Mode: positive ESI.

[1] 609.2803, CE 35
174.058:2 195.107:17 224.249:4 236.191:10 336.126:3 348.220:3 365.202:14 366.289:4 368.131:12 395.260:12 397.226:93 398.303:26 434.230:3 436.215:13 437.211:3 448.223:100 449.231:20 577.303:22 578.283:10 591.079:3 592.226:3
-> [M+H]+ of C33H40N2O9; best candidate, uncertain: Reserpine, COC(=O)C1C2CC3c4[nH]c5cc(OC)ccc5c4CCN3CC2CC(OC(=O)c2cc(OC)c(OC)c(OC)c2)C1OC. This scan alone may not settle the call. Estimated probability 0.57. RT 19.7 min.
Candidates for C33H40N2O9 [M+H]+, with the chance of each: 0.57 Reserpine, COC(=O)C1C2CC3c4[nH]c5cc(OC)ccc5c4CCN3CC2CC(OC(=O)c2cc(OC)c(OC)c(OC)c2)C1OC | 0.11 Methoserpidine, COC(=O)C1C2CC3c4[nH]c5ccc(OC)cc5c4CCN3CC2CC(OC(=O)c2cc(OC)c(OC)c(OC)c2)C1OC | 0.32 something else
Annotated peaks: 436.215 C26H30NO5+ (loss of C7H11NO4) | 397.226 C27H29N2O+ | 395.260 C26H35O3+ | 368.131 C17H22NO8+ | 365.202 C26H25N2+

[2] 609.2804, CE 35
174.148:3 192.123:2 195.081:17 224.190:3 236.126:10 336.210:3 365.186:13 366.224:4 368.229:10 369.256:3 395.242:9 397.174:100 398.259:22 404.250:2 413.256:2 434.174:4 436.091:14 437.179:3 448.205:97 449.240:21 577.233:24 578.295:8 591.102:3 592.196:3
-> Tentatively Methoserpidine, COC(=O)C1C2CC3c4[nH]c5ccc(OC)cc5c4CCN3CC2CC(OC(=O)c2cc(OC)c(OC)c(OC)c2)C1OC or a related isomer (C33H40N2O9, [M+H]+). This scan alone may not settle the call. Estimated probability 0.51. RT 19.7 min.
Candidates for C33H40N2O9 [M+H]+, with the chance of each: 0.30 Reserpine, COC(=O)C1C2CC3c4[nH]c5cc(OC)ccc5c4CCN3CC2CC(OC(=O)c2cc(OC)c(OC)c(OC)c2)C1OC | 0.16 Methoserpidine, COC(=O)C1C2CC3c4[nH]c5ccc(OC)cc5c4CCN3CC2CC(OC(=O)c2cc(OC)c(OC)c(OC)c2)C1OC | 0.54 something else
Annotated peaks: 397.174 C22H25N2O5+ | 365.186 C22H25N2O3+ | 195.081 C14H11O+

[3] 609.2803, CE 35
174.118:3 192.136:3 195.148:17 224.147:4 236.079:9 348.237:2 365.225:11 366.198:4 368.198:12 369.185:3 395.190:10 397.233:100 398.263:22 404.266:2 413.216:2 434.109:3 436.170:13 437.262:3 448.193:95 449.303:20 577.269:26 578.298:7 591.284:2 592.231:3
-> Tentatively Reserpine, COC(=O)C1C2CC3c4[nH]c5cc(OC)ccc5c4CCN3CC2CC(OC(=O)c2cc(OC)c(OC)c(OC)c2)C1OC or a related isomer (C33H40N2O9, [M+H]+). This scan alone may not settle the call. Estimated probability 0.60. RT 19.6 min.
Candidates for C33H40N2O9 [M+H]+, with the chance of each: 0.26 Reserpine, COC(=O)C1C2CC3c4[nH]c5cc(OC)ccc5c4CCN3CC2CC(OC(=O)c2cc(OC)c(OC)c(OC)c2)C1OC | 0.18 Methoserpidine, COC(=O)C1C2CC3c4[nH]c5ccc(OC)cc5c4CCN3CC2CC(OC(=O)c2cc(OC)c(OC)c(OC)c2)C1OC | 0.03 COC(=O)C1C2CC3c4[nH]c5cc(CO)ccc5c4CCN3CC2CC(OC(=O)c2cc(OC)c(OC)c(OC)c2)C1OC | 0.03 COC(=O)C1C2CC3C4N=c5cc(OC)ccc5=C4CCN3CC2CC(OC(=O)c2cc(OC)c(OC)c(OC)c2)C1OC | 0.50 something else
Annotated peaks: 449.303 C30H41O3+ (loss of C3N2O6) | 397.233 C20H33N2O6+ | 195.148 C11H19N2O+

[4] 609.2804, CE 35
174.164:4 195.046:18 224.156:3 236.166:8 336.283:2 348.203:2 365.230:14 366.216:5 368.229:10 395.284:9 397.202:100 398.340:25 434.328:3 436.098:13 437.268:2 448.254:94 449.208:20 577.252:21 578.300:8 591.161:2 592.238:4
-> [M+H]+ of C33H40N2O9; best candidate, uncertain: Reserpine, COC(=O)C1C2CC3c4[nH]c5cc(OC)ccc5c4CCN3CC2CC(OC(=O)c2cc(OC)c(OC)c(OC)c2)C1OC. This scan alone may not settle the call. Estimated probability 0.58. RT 19.7 min.
Candidates for C33H40N2O9 [M+H]+, with the chance of each: 0.58 Reserpine, COC(=O)C1C2CC3c4[nH]c5cc(OC)ccc5c4CCN3CC2CC(OC(=O)c2cc(OC)c(OC)c(OC)c2)C1OC | 0.05 Methoserpidine, COC(=O)C1C2CC3c4[nH]c5ccc(OC)cc5c4CCN3CC2CC(OC(=O)c2cc(OC)c(OC)c(OC)c2)C1OC | 0.37 something else
Annotated peaks: 577.252 C32H37N2O8+ (loss of CH4O) | 397.202 C24H29O5+ | 236.166 C14H22NO2+ | 195.046 C13H7O2+

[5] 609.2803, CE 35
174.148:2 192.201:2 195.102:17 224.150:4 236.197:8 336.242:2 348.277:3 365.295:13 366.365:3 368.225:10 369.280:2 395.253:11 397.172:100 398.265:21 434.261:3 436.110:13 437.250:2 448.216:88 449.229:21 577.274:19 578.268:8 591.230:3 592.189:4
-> [M+H]+ of C33H40N2O9; best candidate, uncertain: Reserpine, COC(=O)C1C2CC3c4[nH]c5cc(OC)ccc5c4CCN3CC2CC(OC(=O)c2cc(OC)c(OC)c(OC)c2)C1OC. This scan alone may not settle the call. Estimated probability 0.58. RT 19.7 min.
Candidates for C33H40N2O9 [M+H]+, with the chance of each: 0.58 Reserpine, COC(=O)C1C2CC3c4[nH]c5cc(OC)ccc5c4CCN3CC2CC(OC(=O)c2cc(OC)c(OC)c(OC)c2)C1OC | 0.11 Methoserpidine, COC(=O)C1C2CC3c4[nH]c5ccc(OC)cc5c4CCN3CC2CC(OC(=O)c2cc(OC)c(OC)c(OC)c2)C1OC | 0.31 something else
Annotated peaks: 395.253 C21H35N2O5+ | 365.295 C25H37N2+ | 195.102 C11H15O3+

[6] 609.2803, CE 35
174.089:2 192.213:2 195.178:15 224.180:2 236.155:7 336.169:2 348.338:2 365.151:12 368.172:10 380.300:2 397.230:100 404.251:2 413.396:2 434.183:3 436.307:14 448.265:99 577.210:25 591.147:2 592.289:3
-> Composition C33H41N2O9+; not identified further. This scan alone may not settle the call. RT 19.8 min.

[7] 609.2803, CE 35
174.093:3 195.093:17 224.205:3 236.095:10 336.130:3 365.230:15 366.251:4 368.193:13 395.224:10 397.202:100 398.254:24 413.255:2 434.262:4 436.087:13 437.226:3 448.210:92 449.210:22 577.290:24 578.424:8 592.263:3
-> [M+H]+ of C33H40N2O9; best candidate, uncertain: Reserpine, COC(=O)C1C2CC3c4[nH]c5cc(OC)ccc5c4CCN3CC2CC(OC(=O)c2cc(OC)c(OC)c(OC)c2)C1OC. This scan alone may not settle the call. Estimated probability 0.55. RT 19.6 min.
Candidates for C33H40N2O9 [M+H]+, with the chance of each: 0.55 Reserpine, COC(=O)C1C2CC3c4[nH]c5cc(OC)ccc5c4CCN3CC2CC(OC(=O)c2cc(OC)c(OC)c(OC)c2)C1OC | 0.18 Methoserpidine, COC(=O)C1C2CC3c4[nH]c5ccc(OC)cc5c4CCN3CC2CC(OC(=O)c2cc(OC)c(OC)c(OC)c2)C1OC | 0.27 something else
Annotated peaks: 448.210 C27H30NO5+ (loss of C6H11NO4) | 397.202 C24H29O5+ | 368.193 C15H30NO9+ | 195.093 C13H11N2+

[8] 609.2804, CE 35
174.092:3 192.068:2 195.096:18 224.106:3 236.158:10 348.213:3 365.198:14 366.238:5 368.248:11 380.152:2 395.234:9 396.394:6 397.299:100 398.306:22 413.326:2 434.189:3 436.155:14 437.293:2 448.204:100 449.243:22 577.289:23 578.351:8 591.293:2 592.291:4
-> [M+H]+ of C33H40N2O9; best candidate, uncertain: Reserpine, COC(=O)C1C2CC3c4[nH]c5cc(OC)ccc5c4CCN3CC2CC(OC(=O)c2cc(OC)c(OC)c(OC)c2)C1OC. This scan alone may not settle the call. Estimated probability 0.51. RT 19.6 min.
Candidates for C33H40N2O9 [M+H]+, with the chance of each: 0.51 Reserpine, COC(=O)C1C2CC3c4[nH]c5cc(OC)ccc5c4CCN3CC2CC(OC(=O)c2cc(OC)c(OC)c(OC)c2)C1OC | 0.21 Methoserpidine, COC(=O)C1C2CC3c4[nH]c5ccc(OC)cc5c4CCN3CC2CC(OC(=O)c2cc(OC)c(OC)c(OC)c2)C1OC | 0.28 something else
Annotated peaks: 195.096 C6H15N2O5+

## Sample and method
Source given for the study: Cucurbita maxima
Instrument: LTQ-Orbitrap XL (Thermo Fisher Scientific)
Run details: tissue: fruit; organism: Cucurbita maxima; treatment: boiled
Data set: LC-MS analysis of boiled squash
